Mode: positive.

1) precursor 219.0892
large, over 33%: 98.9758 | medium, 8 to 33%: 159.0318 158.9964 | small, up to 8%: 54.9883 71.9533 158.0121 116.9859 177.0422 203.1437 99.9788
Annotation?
Reads as metal adduct ion. Observed at 15.9 min.

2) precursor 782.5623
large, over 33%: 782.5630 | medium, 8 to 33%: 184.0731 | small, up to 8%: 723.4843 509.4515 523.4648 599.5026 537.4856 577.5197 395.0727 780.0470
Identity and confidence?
Tentative composition C42H82NNaO8P+. Likely class: Glycerophospholipids. Observed at 16.0 min.

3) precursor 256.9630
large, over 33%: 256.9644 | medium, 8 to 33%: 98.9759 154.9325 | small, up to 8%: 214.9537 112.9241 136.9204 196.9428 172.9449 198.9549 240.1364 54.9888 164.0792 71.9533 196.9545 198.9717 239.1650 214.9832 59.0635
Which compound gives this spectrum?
Reads as inorganic or metal-containing ion. Observed at 18.0 min.

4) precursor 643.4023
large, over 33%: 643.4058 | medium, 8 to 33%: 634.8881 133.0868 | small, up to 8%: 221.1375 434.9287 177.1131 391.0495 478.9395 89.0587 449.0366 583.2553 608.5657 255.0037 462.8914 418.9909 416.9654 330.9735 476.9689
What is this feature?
Low-mass fragments fit 133.0868 C6H13O3+. Possible markers: 133.0868 (polyethylene glycol unit). No confident formula. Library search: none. Observed at 18.0 min.

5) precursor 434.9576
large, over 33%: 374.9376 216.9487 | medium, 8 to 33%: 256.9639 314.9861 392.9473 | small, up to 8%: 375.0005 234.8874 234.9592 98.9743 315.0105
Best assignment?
Reads as inorganic or metal-containing ion. Observed at 18.2 min.

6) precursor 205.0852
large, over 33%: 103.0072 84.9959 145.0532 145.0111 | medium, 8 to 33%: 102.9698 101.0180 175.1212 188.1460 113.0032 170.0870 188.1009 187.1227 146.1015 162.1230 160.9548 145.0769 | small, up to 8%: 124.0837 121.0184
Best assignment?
Likely calcium adduct ion: CaC6H17N2O3+. Observed at 18.6 min.

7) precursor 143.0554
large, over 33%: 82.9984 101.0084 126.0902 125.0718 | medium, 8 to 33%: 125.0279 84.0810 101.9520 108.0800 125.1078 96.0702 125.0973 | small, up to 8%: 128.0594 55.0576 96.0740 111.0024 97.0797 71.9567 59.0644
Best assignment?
Losses from the precursor: C3H6 to 101.0084. No confident formula. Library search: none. Observed at 18.9 min.

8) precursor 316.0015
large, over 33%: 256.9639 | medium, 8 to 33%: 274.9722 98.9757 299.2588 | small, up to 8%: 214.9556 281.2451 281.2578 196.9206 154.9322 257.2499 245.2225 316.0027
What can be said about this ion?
Reads as inorganic or metal-containing ion. Observed at 19.1 min.

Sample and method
Organism or sample type: Homo sapiens
Material: blood plasma
Time: baseline before first ECT
Treatment: electroconvulsive therapy
Method: QTOF positive mode
Clinical group: treatment-resistant depression
Data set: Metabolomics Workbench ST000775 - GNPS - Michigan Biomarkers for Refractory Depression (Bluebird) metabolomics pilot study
